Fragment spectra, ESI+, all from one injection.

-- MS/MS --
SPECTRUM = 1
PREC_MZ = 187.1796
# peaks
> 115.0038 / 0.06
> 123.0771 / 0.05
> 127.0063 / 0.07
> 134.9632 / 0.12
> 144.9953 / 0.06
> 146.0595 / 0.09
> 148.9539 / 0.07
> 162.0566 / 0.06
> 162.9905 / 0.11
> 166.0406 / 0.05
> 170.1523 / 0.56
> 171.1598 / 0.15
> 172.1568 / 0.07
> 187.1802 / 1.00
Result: Precursor loses NH3 to 170.1523. Ion formula probably C10H23N2O+. This scan alone may not settle the call. Eluted at 1.8 min.

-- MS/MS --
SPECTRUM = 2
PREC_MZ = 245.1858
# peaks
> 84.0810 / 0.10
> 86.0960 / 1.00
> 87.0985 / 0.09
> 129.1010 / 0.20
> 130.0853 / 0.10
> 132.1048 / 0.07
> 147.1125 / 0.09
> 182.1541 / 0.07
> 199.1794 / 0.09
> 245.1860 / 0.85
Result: Likely H-Ile-Leu-OH, CCC(C)C(N)C(=O)NC(CC(C)C)C(=O)O or a close isomer (C12H24N2O3, [M+H]+). Eluted at 1.7 min.
Candidates for C12H24N2O3 [M+H]+, with the chance of each: Leucylleucine, CC(C)CC(N)C(=O)NC(CC(C)C)C(=O)O 0.30; H-Leu-Ile-OH, CCC(C)C(NC(=O)C(N)CC(C)C)C(=O)O 0.08; H-Ile-Leu-OH, CCC(C)C(N)C(=O)NC(CC(C)C)C(=O)O 0.06; Isoleucylisoleucine, CCC(C)C(N)C(=O)NC(C(=O)O)C(C)CC 0.04; something else 0.52

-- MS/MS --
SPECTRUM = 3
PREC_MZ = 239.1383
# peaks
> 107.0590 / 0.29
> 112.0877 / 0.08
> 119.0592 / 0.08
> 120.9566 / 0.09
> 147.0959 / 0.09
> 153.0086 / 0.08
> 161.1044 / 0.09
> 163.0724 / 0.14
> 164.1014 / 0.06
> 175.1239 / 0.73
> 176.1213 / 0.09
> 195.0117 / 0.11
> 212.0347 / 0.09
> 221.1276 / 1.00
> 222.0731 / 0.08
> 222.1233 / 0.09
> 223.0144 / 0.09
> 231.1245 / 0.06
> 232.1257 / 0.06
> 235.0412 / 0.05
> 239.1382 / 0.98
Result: Precursor loses H2O to 221.1276. Ion C12H19N2O3+, likely [M+H]+ of C12H18N2O3; structure open. This scan alone may not settle the call. Eluted at 2.2 min.

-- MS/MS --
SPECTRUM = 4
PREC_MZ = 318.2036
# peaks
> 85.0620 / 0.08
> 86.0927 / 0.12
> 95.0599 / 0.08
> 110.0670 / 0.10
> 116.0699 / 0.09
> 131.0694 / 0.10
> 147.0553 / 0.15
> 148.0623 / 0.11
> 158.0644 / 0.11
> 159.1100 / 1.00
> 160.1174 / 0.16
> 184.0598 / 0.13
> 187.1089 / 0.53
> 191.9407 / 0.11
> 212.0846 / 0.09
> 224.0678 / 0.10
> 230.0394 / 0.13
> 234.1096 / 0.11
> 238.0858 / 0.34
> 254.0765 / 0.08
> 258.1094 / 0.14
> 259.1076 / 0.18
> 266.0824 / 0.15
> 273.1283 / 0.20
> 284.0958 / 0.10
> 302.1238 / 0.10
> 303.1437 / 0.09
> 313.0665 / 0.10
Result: Ion formula probably C14H28N3O5+. This scan alone may not settle the call. Much of the strong signal is not assigned to this ion. Eluted at 2.0 min.

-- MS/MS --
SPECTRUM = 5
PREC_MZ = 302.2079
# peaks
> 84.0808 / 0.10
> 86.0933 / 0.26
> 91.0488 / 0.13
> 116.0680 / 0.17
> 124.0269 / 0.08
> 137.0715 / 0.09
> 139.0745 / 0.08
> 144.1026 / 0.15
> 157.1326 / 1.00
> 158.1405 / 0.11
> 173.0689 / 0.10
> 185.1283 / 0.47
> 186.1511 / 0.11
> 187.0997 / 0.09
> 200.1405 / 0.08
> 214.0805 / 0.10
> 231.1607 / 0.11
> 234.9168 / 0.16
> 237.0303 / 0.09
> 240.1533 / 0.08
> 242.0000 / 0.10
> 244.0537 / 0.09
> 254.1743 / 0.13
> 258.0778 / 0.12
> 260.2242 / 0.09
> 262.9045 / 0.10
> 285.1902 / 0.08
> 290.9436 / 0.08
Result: Ion C14H28N3O4+, likely [M+H]+ of C14H27N3O4; structure open. This scan alone may not settle the call. Eluted at 2.1 min.
Candidates for C14H27N3O4 [M+H]+, with the chance of each: Ala-Ile-Val, CCC(C)C(NC(=O)C(C)N)C(=O)NC(C(=O)O)C(C)C 0.23; Ile-Ala-Val, CCC(C)C(N)C(=O)NC(C)C(=O)NC(C(=O)O)C(C)C 0.09; Ala-Leu-Val, CC(C)CC(NC(=O)C(C)N)C(=O)NC(C(=O)O)C(C)C 0.06; something else 0.62

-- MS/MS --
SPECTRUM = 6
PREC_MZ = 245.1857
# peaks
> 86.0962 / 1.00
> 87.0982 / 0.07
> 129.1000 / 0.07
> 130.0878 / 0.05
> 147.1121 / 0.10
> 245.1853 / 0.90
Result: Ion C12H25N2O3+, likely [M+H]+ of C12H24N2O3; structure open. Class: Carboxylic acids and derivatives. This scan alone may not settle the call. Eluted at 1.7 min.
Candidates for C12H24N2O3 [M+H]+, with the chance of each: Leucylleucine, CC(C)CC(N)C(=O)NC(CC(C)C)C(=O)O 0.16; H-Leu-Ile-OH, CCC(C)C(NC(=O)C(N)CC(C)C)C(=O)O 0.06; H-Ile-Leu-OH, CCC(C)C(N)C(=O)NC(CC(C)C)C(=O)O 0.03; something else 0.75

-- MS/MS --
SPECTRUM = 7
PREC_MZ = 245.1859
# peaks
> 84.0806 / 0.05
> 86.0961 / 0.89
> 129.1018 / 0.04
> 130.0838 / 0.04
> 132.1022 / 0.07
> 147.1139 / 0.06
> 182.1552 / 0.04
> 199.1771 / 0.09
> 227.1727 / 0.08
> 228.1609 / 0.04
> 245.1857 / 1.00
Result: Ion C12H25N2O3+, likely [M+H]+ of C12H24N2O3; structure open. This scan alone may not settle the call. Eluted at 1.7 min.
Candidates for C12H24N2O3 [M+H]+, with the chance of each: Leucylleucine, CC(C)CC(N)C(=O)NC(CC(C)C)C(=O)O 0.16; H-Leu-Ile-OH, CCC(C)C(NC(=O)C(N)CC(C)C)C(=O)O 0.06; H-Ile-Leu-OH, CCC(C)C(N)C(=O)NC(CC(C)C)C(=O)O 0.03; something else 0.75

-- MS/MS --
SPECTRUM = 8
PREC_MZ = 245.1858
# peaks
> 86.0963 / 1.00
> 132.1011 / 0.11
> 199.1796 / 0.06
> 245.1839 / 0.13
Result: Likely H-Ile-Leu-OH, CCC(C)C(N)C(=O)NC(CC(C)C)C(=O)O or a close isomer (C12H24N2O3, [M+H]+). Class: Carboxylic acids and derivatives. Eluted at 2.1 min.
Candidates for C12H24N2O3 [M+H]+, with the chance of each: Leucylleucine, CC(C)CC(N)C(=O)NC(CC(C)C)C(=O)O 0.30; H-Leu-Ile-OH, CCC(C)C(NC(=O)C(N)CC(C)C)C(=O)O 0.05; H-Ile-Leu-OH, CCC(C)C(N)C(=O)NC(CC(C)C)C(=O)O 0.04; Isoleucylisoleucine, CCC(C)C(N)C(=O)NC(C(=O)O)C(C)CC 0.03; something else 0.58

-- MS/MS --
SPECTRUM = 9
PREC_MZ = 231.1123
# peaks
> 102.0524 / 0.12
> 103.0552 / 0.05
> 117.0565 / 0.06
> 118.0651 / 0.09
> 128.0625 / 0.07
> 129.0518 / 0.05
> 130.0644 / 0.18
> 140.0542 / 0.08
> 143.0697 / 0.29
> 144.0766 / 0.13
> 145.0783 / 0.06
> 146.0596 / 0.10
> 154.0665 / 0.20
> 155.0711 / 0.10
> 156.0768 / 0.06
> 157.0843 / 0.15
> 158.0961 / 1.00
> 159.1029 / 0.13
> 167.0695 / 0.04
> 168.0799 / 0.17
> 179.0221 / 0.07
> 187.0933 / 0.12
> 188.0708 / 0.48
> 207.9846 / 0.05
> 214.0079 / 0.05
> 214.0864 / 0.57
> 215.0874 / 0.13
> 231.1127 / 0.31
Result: [M+H]+ of C13H14N2O2, probably Tetrahydroharman-3-carboxylic acid, CC1NC(C(=O)O)Cc2c1[nH]c1ccccc21. Eluted at 1.8 min.
Candidates for C13H14N2O2 [M+H]+, with the chance of each: Tetrahydroharman-3-carboxylic acid, CC1NC(C(=O)O)Cc2c1[nH]c1ccccc21 0.71; something else 0.29

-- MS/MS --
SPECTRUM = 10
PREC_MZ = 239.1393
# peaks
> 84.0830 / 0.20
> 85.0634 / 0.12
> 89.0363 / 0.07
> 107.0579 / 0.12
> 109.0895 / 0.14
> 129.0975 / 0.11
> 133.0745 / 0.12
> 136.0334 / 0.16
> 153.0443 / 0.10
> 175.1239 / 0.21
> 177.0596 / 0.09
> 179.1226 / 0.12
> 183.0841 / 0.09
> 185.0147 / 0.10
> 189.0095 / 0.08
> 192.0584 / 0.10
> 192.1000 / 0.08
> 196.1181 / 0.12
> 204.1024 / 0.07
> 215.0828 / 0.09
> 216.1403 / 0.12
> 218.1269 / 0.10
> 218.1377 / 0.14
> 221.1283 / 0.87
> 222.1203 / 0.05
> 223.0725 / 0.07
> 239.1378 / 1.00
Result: Precursor loses H2O to 221.1283. Ion formula probably C12H19N2O3+. Eluted at 2.2 min.

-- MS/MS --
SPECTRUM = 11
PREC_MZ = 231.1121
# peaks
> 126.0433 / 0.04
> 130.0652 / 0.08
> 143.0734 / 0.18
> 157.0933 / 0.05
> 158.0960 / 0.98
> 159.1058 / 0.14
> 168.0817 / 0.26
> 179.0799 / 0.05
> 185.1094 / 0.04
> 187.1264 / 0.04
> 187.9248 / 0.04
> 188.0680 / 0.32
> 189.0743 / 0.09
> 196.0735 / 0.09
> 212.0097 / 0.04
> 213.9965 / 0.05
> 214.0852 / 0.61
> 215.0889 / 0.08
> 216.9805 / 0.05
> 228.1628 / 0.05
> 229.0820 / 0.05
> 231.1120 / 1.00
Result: Precursor loses NH3 to 214.0852. [M+H]+ of C13H14N2O2, probably Tetrahydroharman-3-carboxylic acid, CC1NC(C(=O)O)Cc2c1[nH]c1ccccc21. Class: Harmala alkaloids. This scan alone may not settle the call. Eluted at 1.7 min.
Candidates for C13H14N2O2 [M+H]+, with the chance of each: Tetrahydroharman-3-carboxylic acid, CC1NC(C(=O)O)Cc2c1[nH]c1ccccc21 0.77; something else 0.23

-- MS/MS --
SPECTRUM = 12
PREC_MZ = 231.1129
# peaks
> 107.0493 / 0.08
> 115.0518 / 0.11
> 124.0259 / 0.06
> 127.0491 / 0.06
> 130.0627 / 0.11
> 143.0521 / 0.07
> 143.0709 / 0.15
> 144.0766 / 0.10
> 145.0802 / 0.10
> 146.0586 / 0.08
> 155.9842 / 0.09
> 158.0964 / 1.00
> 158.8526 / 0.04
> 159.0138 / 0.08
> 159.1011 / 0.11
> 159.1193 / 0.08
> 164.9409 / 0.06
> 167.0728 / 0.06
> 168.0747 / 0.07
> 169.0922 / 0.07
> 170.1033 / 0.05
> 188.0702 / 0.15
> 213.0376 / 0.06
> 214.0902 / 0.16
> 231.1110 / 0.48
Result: [M+H]+ of C13H14N2O2; best candidate, uncertain: Tetrahydroharman-3-carboxylic acid, CC1NC(C(=O)O)Cc2c1[nH]c1ccccc21. This scan alone may not settle the call. Eluted at 1.8 min.
Candidates for C13H14N2O2 [M+H]+, with the chance of each: Tetrahydroharman-3-carboxylic acid, CC1NC(C(=O)O)Cc2c1[nH]c1ccccc21 0.70; something else 0.30

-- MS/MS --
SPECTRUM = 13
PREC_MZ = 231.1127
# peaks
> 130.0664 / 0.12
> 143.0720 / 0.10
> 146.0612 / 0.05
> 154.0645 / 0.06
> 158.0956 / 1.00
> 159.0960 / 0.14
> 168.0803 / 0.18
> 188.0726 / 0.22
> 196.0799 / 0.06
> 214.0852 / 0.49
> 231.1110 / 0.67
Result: Precursor loses NH3 to 214.0852. [M+H]+ of C13H14N2O2, probably Tetrahydroharman-3-carboxylic acid, CC1NC(C(=O)O)Cc2c1[nH]c1ccccc21. This scan alone may not settle the call. Eluted at 1.7 min.
Candidates for C13H14N2O2 [M+H]+, with the chance of each: Tetrahydroharman-3-carboxylic acid, CC1NC(C(=O)O)Cc2c1[nH]c1ccccc21 0.80; something else 0.20

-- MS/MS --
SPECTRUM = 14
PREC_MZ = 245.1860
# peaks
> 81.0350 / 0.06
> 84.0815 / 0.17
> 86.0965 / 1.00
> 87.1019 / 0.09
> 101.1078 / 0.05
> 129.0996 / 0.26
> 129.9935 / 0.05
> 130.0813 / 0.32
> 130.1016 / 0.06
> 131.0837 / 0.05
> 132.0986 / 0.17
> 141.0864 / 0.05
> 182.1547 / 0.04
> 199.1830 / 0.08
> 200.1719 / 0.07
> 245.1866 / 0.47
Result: Ion C12H25N2O3+, likely [M+H]+ of C12H24N2O3; structure open. Class: Carboxylic acids and derivatives. This scan alone may not settle the call. Eluted at 1.7 min.
Candidates for C12H24N2O3 [M+H]+, with the chance of each: Leucylleucine, CC(C)CC(N)C(=O)NC(CC(C)C)C(=O)O 0.08; H-Leu-Ile-OH, CCC(C)C(NC(=O)C(N)CC(C)C)C(=O)O 0.06; something else 0.86

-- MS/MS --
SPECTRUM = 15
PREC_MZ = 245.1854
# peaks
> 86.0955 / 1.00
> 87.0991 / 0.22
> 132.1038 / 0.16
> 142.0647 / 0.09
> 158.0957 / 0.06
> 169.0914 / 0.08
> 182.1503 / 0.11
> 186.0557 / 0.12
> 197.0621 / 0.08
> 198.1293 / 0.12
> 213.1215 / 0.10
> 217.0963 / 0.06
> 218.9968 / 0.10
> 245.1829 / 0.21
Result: Ion C12H25N2O3+, likely [M+H]+ of C12H24N2O3; structure open. Eluted at 2.1 min.
Candidates for C12H24N2O3 [M+H]+, with the chance of each: Leucylleucine, CC(C)CC(N)C(=O)NC(CC(C)C)C(=O)O 0.23; H-Leu-Ile-OH, CCC(C)C(NC(=O)C(N)CC(C)C)C(=O)O 0.06; H-Ile-Leu-OH, CCC(C)C(N)C(=O)NC(CC(C)C)C(=O)O 0.03; something else 0.68

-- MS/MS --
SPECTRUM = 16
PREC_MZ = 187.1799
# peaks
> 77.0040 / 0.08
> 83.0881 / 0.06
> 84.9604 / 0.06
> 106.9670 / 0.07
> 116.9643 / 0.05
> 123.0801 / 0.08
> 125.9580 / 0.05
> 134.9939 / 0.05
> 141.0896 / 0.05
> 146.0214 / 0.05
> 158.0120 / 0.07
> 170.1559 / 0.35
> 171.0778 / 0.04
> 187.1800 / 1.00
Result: Ion formula probably C10H23N2O+. This scan alone may not settle the call. Eluted at 1.8 min.

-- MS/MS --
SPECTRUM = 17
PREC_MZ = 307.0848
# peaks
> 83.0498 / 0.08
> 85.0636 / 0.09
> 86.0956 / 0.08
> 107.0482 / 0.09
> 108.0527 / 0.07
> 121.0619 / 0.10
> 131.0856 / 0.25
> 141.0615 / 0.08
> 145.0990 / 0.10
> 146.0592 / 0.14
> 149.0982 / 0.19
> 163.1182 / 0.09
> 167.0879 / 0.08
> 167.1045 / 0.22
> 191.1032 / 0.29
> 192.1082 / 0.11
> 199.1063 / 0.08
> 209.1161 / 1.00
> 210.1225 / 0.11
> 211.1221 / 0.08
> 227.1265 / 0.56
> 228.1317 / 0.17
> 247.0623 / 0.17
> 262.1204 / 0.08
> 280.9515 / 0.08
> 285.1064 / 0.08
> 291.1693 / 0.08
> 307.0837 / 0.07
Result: Precursor loses C2H4O2 to 247.0623, SO3 to 227.1265. Fragment formulas: 247.0623 C10H15O5S+, 227.1265 C12H19O4+, 209.1161 C12H17O3+, 131.0856 C10H11+, 107.0482 C7H7O+, 85.0636 C5H9O+. Ion formula probably C12H19O7S+. Eluted at 2.2 min.

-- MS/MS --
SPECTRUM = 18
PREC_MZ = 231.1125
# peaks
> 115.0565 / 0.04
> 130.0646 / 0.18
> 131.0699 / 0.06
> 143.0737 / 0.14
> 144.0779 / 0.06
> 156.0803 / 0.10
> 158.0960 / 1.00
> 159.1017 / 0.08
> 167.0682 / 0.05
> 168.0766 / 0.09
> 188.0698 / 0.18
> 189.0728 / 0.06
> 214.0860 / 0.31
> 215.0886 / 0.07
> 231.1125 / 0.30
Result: Precursor loses NH3 to 214.0860. [M+H]+ of C13H14N2O2, probably Tetrahydroharman-3-carboxylic acid, CC1NC(C(=O)O)Cc2c1[nH]c1ccccc21. This scan alone may not settle the call. Eluted at 1.7 min.
Candidates for C13H14N2O2 [M+H]+, with the chance of each: Tetrahydroharman-3-carboxylic acid, CC1NC(C(=O)O)Cc2c1[nH]c1ccccc21 0.80; something else 0.20

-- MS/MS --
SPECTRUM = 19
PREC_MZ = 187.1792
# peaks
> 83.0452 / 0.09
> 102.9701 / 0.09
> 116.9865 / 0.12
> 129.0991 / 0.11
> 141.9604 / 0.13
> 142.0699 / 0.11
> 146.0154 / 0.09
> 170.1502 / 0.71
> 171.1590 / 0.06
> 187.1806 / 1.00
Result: Ion formula probably C10H23N2O+. This scan alone may not settle the call. Eluted at 1.8 min.
